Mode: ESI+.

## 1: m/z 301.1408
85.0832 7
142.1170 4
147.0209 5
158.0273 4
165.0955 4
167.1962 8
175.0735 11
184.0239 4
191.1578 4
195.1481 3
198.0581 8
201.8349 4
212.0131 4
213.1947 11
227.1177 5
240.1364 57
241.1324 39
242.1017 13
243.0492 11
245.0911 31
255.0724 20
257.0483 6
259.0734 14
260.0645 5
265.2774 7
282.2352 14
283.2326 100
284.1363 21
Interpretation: Composition C16H22NaO4+; not identified further. This ion alone may not settle the call. Some main peaks are unassigned, so the spectrum may be mixed. tR 1499 s.

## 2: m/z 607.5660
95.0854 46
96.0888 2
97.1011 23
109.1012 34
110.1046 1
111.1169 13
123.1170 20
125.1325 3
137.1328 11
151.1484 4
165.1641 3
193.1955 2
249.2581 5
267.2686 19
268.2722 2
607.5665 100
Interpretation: Composition C39H75O4+; not identified further. Confidence 1.00. tR 1492 s.

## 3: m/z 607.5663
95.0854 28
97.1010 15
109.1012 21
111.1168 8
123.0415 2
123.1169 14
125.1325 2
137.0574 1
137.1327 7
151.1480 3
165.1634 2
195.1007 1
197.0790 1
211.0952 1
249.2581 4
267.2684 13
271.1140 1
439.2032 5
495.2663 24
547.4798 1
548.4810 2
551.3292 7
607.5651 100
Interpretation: Likely formula C39H76O5 ([M+H-H2O]+, ion C39H75O4+). Class: Glycerolipids. Confidence 0.76. tR 1505 s.

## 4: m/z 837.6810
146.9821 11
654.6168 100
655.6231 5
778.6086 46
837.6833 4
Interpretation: Precursor loses C3H9N to 778.6086. Likely the lipid SM 42:1;O2 (C47H95N2O6P, [M+Na]+). Confidence 0.83. tR 1475 s.

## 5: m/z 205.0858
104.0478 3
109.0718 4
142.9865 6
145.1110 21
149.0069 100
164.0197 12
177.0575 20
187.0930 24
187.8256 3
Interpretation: Tentative composition C12H13O3+. A better scan would help confirm this. Some main peaks are unassigned, so the spectrum may be mixed. tR 1517 s.

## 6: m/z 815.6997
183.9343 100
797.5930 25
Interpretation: Tentative composition C47H96N2O6P+. A better scan would help confirm this. Some main peaks are unassigned, so the spectrum may be mixed. tR 1515 s.

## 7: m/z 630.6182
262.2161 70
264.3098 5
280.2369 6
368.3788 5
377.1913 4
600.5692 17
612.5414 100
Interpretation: Tentative composition C42H80NO2+. A better scan would help confirm this. Some main peaks are unassigned, so the spectrum may be mixed. tR 1478 s.

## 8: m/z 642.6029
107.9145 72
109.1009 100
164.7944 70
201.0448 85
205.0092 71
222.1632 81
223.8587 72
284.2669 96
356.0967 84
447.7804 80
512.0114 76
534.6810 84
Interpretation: Tentative composition C39H80NO5+. tR 1495 s.

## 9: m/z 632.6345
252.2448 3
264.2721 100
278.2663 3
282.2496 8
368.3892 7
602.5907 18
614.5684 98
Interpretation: Tentative composition C42H82NO2+. A better scan would help confirm this. Some main peaks are unassigned, so the spectrum may be mixed. tR 1505 s.

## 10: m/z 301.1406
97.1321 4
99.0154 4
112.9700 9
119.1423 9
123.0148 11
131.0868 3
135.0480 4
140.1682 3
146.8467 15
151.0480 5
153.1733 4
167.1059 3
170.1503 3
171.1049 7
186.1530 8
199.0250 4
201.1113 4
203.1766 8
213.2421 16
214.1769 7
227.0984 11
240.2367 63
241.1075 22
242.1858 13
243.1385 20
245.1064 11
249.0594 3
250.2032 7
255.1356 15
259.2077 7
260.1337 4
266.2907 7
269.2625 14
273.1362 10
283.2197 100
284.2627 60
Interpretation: Precursor loses CH2O2 to 255.1356. Composition C16H22NaO4+; not identified further. This ion alone may not settle the call. Some main peaks are unassigned, so the spectrum may be mixed. tR 1510 s.

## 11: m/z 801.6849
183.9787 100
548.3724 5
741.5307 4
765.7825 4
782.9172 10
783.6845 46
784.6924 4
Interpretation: Tentative composition C46H94N2O6P+. A better scan would help confirm this. tR 1501 s.

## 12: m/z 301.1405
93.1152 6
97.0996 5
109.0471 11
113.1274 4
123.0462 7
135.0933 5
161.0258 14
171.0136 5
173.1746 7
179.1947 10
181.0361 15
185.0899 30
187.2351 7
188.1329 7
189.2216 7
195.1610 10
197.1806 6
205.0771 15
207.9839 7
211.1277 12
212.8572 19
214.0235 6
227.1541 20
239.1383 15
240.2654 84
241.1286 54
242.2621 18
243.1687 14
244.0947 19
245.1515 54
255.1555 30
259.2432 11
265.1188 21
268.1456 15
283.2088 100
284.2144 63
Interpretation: Precursor loses 2 H2O to 265.1188. Composition C16H22NaO4+; not identified further. This ion alone may not settle the call. Some main peaks are unassigned, so the spectrum may be mixed. tR 1519 s.

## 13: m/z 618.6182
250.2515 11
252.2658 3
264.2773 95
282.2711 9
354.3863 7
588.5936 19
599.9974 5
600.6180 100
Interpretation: Composition C41H80NO2+; not identified further. A better scan would help confirm this. Some main peaks are unassigned, so the spectrum may be mixed. tR 1484 s.

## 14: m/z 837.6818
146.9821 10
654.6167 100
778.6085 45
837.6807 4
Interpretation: Precursor loses C3H9N to 778.6085. Likely the lipid SM 42:1;O2 (C47H95N2O6P, [M+Na]+). Confidence 0.83. tR 1490 s.

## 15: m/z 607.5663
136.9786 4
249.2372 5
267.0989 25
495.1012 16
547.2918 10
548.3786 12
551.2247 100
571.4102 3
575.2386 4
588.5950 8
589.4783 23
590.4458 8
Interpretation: Composition C39H75O4+; not identified further. A better scan would help confirm this. tR 1506 s.

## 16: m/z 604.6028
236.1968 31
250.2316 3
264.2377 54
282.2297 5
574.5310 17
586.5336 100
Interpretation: Composition C40H78NO2+; not identified further. A better scan would help confirm this. Some main peaks are unassigned, so the spectrum may be mixed. tR 1471 s.

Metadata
Sample origin: Homo sapiens
MS platform: LTQ Velos ETD
Study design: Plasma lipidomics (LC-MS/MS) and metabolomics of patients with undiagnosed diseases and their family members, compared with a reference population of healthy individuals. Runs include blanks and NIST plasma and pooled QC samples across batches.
Method: LC-MS/MS lipidomics, positive mode
Clinical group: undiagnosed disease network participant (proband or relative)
Material: blood plasma
Data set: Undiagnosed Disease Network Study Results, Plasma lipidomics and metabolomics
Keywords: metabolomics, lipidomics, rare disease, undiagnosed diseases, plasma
